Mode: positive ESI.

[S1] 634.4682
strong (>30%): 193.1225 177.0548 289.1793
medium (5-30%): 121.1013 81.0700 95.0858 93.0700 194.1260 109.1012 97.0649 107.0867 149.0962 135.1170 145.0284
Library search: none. Formula: undetermined. By mass alone: 149.0962 C10H13O+, 135.1170 C10H15+, 121.1013 C9H13+, 109.1012 C8H13+, 97.0649 C6H9O+, 95.0858 C7H11+, 93.0700 C7H9+, 81.0700 C6H9+. It comes off at 6.0 min.

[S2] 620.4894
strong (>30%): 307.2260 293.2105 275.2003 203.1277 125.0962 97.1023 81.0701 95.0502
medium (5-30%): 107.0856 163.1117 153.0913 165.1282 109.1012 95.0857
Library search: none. Formula: undetermined. By mass alone: 165.1282 C11H17O+, 125.0962 C8H13O+, 109.1012 C8H13+, 107.0856 C8H11+, 95.0857 C7H11+, 81.0701 C6H9+. It comes off at 6.1 min.

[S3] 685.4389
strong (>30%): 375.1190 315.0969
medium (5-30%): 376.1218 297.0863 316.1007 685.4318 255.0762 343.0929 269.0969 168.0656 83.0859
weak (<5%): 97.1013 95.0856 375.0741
Ion formula probably C42H63NaO4P+. This ion alone may not settle the call. It comes off at 6.0 min.

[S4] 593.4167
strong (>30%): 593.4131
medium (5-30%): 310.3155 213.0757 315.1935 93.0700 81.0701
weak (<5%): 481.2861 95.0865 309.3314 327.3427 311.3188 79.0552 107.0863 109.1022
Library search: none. Formula: undetermined. By mass alone: 107.0863 C8H11+, 93.0700 C7H9+, 81.0701 C6H9+. It comes off at 6.1 min.

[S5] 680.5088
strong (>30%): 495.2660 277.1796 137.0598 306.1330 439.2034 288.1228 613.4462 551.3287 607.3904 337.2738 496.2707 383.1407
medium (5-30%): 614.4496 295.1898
Ion formula probably C39H70NO8+. Estimated probability 0.73. It comes off at 6.1 min.

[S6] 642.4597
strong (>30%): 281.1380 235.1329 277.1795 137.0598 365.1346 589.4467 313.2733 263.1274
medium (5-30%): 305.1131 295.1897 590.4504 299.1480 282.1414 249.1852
Ion formula probably C35H64NO9+. This ion alone may not settle the call. Estimated probability 0.60. It comes off at 6.0 min.

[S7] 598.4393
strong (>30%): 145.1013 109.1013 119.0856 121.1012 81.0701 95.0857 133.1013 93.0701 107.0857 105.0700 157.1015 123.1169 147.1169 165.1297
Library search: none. Formula: undetermined. By mass alone: 145.1013 C11H13+, 133.1013 C10H13+, 121.1012 C9H13+, 119.0856 C9H11+, 109.1013 C8H13+, 95.0857 C7H11+, 93.0701 C7H9+, 81.0701 C6H9+. It comes off at 6.0 min.

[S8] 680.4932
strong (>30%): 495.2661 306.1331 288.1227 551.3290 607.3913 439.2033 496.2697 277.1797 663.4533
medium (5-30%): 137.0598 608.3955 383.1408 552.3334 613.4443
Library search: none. Formula: undetermined. It comes off at 6.1 min.

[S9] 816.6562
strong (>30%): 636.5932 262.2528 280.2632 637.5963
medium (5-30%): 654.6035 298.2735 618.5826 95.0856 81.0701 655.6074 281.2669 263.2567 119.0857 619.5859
C46H90NO10+; most likely C46H89NO10 as [M+H]+. No structure assigned. Estimated probability 0.85. It comes off at 6.0 min.

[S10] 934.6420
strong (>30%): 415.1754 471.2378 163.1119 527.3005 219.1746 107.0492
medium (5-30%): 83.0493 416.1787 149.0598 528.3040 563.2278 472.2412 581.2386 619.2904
[M+NH4]+ of C56H84O10, probably CC(C)(C)c1cc(CCC(=O)OCC(CO)(COC(=O)CCc2cc(C(C)(C)C)c(O)c(C(C)(C)C)c2)COC(=O)CCc2cc(C(C)(C)C)c(O)c(C(C)(C)C)c2)cc(C(C)(C)C)c1O. Estimated probability 0.75. It comes off at 6.0 min.
Ranked candidates for C56H84O10 [M+NH4]+: CC(C)(C)c1cc(CCC(=O)OCC(CO)(COC(=O)CCc2cc(C(C)(C)C)c(O)c(C(C)(C)C)c2)COC(=O)CCc2cc(C(C)(C)C)c(O)c(C(C)(C)C)c2)cc(C(C)(C)C)c1O: 0.75; something else: 0.25

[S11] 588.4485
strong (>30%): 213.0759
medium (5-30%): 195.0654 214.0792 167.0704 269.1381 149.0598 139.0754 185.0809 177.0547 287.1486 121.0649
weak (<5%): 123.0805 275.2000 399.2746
C32H62NO8+; most likely C32H58O8 as [M+NH4]+. No structure assigned. Class: Carboxylic acids and derivatives. Estimated probability 0.88. It comes off at 6.1 min.
Ranked candidates for C32H58O8 [M+NH4]+: tris(2-ethylhexyl) 2-acetyloxypropane-1,2,3-tricarboxylate, CCCCC(CC)COC(=O)CC(CC(=O)OCC(CC)CCCC)(OC(C)=O)C(=O)OCC(CC)CCCC: 0.27; something else: 0.73

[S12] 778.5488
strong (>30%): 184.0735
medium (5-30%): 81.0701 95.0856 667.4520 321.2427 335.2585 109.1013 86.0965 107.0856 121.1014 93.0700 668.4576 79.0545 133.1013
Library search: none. Formula: undetermined. By mass alone: 121.1014 C9H13+, 109.1013 C8H13+, 107.0856 C8H11+, 95.0856 C7H11+, 93.0700 C7H9+, 86.0965 C5H12N+, 81.0701 C6H9+, 79.0545 C6H7+. It comes off at 6.1 min.

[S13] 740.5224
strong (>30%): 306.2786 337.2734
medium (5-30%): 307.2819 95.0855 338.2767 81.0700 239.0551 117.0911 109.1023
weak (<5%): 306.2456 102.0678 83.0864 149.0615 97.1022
C41H75NO8P+; most likely C41H74NO8P as [M+H]+. No structure assigned. Class: Glycerophospholipids. A better scan would help confirm this. Estimated probability 0.93. It comes off at 6.1 min.

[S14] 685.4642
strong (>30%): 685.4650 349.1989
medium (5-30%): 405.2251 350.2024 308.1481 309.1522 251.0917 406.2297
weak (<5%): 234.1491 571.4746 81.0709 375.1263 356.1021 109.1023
Ion formula probably C39H66NaO8+. This ion alone may not settle the call. Estimated probability 0.72. It comes off at 6.1 min.

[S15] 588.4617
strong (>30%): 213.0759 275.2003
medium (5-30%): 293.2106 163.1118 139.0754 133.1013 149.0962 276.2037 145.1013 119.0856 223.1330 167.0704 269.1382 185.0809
Ion formula probably C36H62NO5+. This ion alone may not settle the call. Estimated probability 0.59. It comes off at 6.1 min.

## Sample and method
Organism: Zea mays with Bacillus subtilis
Instrument: Q-Exactive
Preparation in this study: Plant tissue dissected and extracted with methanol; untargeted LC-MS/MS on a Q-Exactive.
Extract: methanol
Material: corn plant tissue
Treatment: Bacillus subtilis inoculation
Study: Corn-Bacillus Interaction V
